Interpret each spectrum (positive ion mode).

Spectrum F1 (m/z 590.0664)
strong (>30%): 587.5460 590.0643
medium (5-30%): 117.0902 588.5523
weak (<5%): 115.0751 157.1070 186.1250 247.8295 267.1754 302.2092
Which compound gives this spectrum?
Reads as inorganic or metal-containing ion. RT 9.1 min.

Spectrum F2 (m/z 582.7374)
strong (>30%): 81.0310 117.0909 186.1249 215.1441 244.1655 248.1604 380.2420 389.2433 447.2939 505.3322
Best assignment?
Small ions: 117.0909 C6H13O2+. RT 9.1 min.

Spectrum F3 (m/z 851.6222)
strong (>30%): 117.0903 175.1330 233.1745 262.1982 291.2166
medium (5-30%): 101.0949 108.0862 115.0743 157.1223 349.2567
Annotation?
Small ions: 157.1223 C9H17O2+. RT 9.1 min.

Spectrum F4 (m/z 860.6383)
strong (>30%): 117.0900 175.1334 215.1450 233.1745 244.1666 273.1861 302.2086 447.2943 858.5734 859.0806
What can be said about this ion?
Unknown. RT 9.2 min.

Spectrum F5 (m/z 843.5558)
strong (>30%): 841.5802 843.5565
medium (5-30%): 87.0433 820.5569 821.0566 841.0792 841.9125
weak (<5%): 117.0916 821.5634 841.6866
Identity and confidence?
Small ions: 117.0916 C6H13O2+, 87.0433 C4H7O2+. RT 9.2 min.

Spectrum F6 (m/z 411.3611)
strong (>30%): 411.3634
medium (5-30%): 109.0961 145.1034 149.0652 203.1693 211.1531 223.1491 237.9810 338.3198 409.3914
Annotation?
Composition C29H47O+; not identified further. A better scan would help confirm this. RT 9.2 min.

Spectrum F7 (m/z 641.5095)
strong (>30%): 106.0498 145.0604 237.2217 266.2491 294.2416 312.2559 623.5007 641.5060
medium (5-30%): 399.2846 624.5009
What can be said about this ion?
Assigned ions: 294.2416 C18H32NO2+, 237.2217 C16H29O+. Ion C36H69N2O7+, likely [M+H]+ of C36H68N2O7; structure open. Likely class: Carboxylic acids and derivatives. RT 9.2 min.
Chance of each structure for C36H68N2O7 [M+H]+: Topostin D (D640), CCCCCCCCCCCCCC(CC(=O)NCC(=O)NC(CO)C(=O)O)OC(=O)CCCCCCCCCCCC(C)C, p=0.14; CC(C)CCCCCCCCCCCC(=O)OC(CCCCCCCCCCC(C)C)CC(=O)NCC(=O)NC(CO)C(=O)O, p=0.14; NAGlySer 15:0/16:0, CCCCCCCCCCCCCCC(=O)OC(CCCCCCCC)CCCCCCC(=O)NCC(=O)NC(CO)C(=O)O, p=0.04; not listed, p=0.68

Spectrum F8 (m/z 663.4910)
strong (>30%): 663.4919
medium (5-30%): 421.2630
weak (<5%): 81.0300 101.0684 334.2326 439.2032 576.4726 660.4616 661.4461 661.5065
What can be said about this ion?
Tentative composition C36H68N2NaO7+. A better scan would help confirm this. RT 9.2 min.

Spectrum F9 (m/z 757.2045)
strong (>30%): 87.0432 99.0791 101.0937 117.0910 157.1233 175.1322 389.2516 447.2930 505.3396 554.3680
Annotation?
Small ions: 117.0910 C6H13O2+, 87.0432 C4H7O2+. RT 9.2 min.

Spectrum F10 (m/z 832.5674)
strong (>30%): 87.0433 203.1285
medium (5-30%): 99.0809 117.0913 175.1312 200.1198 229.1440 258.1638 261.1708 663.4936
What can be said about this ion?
Small ions: 117.0913 C6H13O2+, 99.0809 C6H11O+, 87.0433 C4H7O2+. RT 9.2 min.

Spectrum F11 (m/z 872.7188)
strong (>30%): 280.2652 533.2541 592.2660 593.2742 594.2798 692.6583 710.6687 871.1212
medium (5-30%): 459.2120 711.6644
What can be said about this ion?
Assigned ions: 711.6644 C48H87O3+, 710.6687 C44H88NO5+. Composition C50H98NO10+; not identified further. RT 9.2 min.

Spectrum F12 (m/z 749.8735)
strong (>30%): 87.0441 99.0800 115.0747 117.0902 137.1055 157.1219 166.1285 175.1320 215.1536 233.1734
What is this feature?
Small ions: 87.0441 C4H7O2+. RT 9.2 min.

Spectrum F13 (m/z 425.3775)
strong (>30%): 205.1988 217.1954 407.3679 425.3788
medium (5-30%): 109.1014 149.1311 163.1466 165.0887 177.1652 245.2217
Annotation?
Assigned ions: 407.3679 C30H47+, 217.1954 C16H25+, 109.1014 C8H13+. Composition C30H49O+; not identified further. RT 9.2 min.

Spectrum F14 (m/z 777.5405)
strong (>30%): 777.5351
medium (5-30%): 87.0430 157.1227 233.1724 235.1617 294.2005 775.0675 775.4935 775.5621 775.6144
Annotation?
Small ions: 157.1227 C9H17O2+. RT 9.3 min.

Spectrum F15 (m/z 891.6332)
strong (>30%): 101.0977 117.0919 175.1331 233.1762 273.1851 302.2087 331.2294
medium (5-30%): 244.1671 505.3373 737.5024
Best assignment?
No confident match or formula. RT 9.3 min.

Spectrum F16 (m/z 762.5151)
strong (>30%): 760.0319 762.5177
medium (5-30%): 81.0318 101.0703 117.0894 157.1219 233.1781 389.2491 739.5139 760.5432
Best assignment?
Small ions: 101.0703 C4H9N2O+. RT 9.3 min.

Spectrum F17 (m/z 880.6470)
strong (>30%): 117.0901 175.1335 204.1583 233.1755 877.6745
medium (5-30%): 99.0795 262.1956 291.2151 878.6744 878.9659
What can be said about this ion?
Unassigned. RT 9.3 min.

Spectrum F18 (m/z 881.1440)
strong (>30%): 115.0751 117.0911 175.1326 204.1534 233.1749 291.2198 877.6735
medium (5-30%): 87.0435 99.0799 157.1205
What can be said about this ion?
Small ions: 117.0911 C6H13O2+, 87.0435 C4H7O2+. RT 9.3 min.

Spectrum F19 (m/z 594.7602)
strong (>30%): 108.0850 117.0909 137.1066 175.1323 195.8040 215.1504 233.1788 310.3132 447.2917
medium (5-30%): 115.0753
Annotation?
Small ions: 137.1066 C8H13N2+, 115.0753 C6H11O2+. RT 9.3 min.

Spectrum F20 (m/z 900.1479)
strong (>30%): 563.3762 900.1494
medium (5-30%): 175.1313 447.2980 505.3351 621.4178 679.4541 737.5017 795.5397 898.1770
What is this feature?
Unassigned. RT 9.3 min.

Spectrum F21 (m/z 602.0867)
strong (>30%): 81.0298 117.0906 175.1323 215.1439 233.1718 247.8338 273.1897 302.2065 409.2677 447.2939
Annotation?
No annotation. RT 9.3 min.

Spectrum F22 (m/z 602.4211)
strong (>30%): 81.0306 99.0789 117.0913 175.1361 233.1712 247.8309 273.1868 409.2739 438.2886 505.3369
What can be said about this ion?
Small ions: 117.0913 C6H13O2+. RT 9.3 min.

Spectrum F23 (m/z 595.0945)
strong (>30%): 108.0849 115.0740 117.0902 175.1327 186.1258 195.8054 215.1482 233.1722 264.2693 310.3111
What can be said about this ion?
Unassigned. RT 9.3 min.

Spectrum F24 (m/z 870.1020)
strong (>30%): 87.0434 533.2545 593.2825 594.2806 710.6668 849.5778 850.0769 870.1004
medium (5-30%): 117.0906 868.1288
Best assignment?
Small ions: 87.0434 C4H7O2+. RT 9.3 min.

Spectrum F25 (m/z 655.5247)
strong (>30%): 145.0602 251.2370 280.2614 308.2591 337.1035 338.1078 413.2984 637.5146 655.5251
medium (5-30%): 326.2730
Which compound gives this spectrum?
Fragment formulas: 637.5146 C37H69N2O6+, 413.2984 C22H41N2O5+, 308.2591 C19H34NO2+, 251.2370 C17H31O+, 145.0602 C5H9N2O3+. Ion C37H71N2O7+, likely [M+H]+ of C37H70N2O7; structure open. Likely class: Carboxylic acids and derivatives. RT 9.4 min.
Chance of each structure for C37H70N2O7 [M+H]+: CC(C)CCCCCCCCCCCC(=O)OC(CCCCCCCCCCCC(C)C)CC(=O)NCC(=O)NC(CO)C(=O)O, p=0.30; NAGlySer 15:0/17:0, CCCCCCCCCCCCCCC(=O)OC(CCCCCCCC)CCCCCCCC(=O)NCC(=O)NC(CO)C(=O)O, p=0.05; not listed, p=0.65

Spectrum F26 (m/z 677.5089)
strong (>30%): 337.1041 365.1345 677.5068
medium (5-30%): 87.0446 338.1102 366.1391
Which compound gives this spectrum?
Tentative composition C37H70N2NaO7+. RT 9.4 min.

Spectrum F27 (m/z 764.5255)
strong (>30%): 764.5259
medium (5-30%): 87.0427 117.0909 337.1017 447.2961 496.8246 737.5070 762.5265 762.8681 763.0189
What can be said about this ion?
Tentative composition C43H75NO8P+. A better scan would help confirm this. RT 9.4 min.

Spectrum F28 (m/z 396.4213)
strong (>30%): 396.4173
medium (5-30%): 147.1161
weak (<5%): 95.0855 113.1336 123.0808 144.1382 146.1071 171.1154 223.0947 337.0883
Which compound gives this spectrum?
Tentative composition C26H54NO+. A better scan would help confirm this. RT 9.4 min.

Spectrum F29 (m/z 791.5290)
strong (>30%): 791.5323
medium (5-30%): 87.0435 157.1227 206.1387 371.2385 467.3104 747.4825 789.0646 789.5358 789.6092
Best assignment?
Small ions: 157.1227 C9H17O2+, 87.0435 C4H7O2+. RT 9.4 min.

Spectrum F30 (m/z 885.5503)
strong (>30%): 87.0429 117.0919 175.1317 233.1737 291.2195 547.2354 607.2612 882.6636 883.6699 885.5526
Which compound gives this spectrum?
Fragments: 547.2354 C33H31N4O4+, 233.1737 C12H25O4+. Ion C55H73N4O6+, likely [M+H]+ of C55H72N4O6; structure open. Likely class: Tetrapyrroles and derivatives. RT 9.4 min.
Chance of each structure for C55H72N4O6 [M+H]+: C=CC1=C(C)C2=NC1=CC1=NC(=C(CC)C1=CO)C=c1[nH]c3c(c1C)C(=O)C(C(=O)OC)C=3C1=NC(=C2)C(C)C1CCC(=O)OCC=C(C)CCCC(C)CCCC(C)CCCC(C)C, p=0.16; C=CC1=C(C)C2=NC1=CC1=NC(=CC3=NC4=C(C5=NC(=C2)C(C)C5CCC(=O)OCC=C(C)CCCC(C)CCCC(C)CCCC(C)C)C(O)(C(=O)OC)C(=O)C4=C3C)C(CC)=C1C, p=0.07; C=CC1=C2C=C3N=C(C=c4[nH]c5c(c4C)C(=O)C(C(=O)OC)C=5C4=NC(=CC(=N2)C1=CO)C(C)C4CCC(=O)OCC=C(C)CCCC(C)CCCC(C)CCCC(C)C)C(CC)=C3C, p=0.03; not listed, p=0.74

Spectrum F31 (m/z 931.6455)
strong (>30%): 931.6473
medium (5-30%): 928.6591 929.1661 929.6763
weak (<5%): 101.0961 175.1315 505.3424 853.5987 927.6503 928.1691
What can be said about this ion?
Losses from the precursor: C6H6 to 853.5987. Small ions: 101.0961 C6H13O+. RT 9.4 min.

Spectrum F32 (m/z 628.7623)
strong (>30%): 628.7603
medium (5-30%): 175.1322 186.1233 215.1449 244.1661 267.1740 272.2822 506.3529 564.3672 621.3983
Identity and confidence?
Reads as inorganic or metal-containing ion. A better scan would help confirm this. RT 9.5 min.

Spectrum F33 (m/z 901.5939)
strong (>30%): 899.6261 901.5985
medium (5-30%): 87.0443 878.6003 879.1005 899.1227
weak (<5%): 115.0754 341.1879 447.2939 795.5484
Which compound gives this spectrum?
Small ions: 115.0754 C6H11O2+, 87.0443 C4H7O2+. RT 9.5 min.

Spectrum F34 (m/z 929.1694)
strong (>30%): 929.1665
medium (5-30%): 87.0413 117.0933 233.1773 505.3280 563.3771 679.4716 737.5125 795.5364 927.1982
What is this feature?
Not annotated. RT 9.5 min.

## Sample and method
Organism or sample type: Homo sapiens
Acquired on: maXis
Preparation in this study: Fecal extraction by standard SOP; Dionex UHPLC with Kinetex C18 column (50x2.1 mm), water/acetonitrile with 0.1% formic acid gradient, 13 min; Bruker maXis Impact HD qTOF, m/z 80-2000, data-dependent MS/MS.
Sample metadata: material: feces
Title: Danone fermentation study
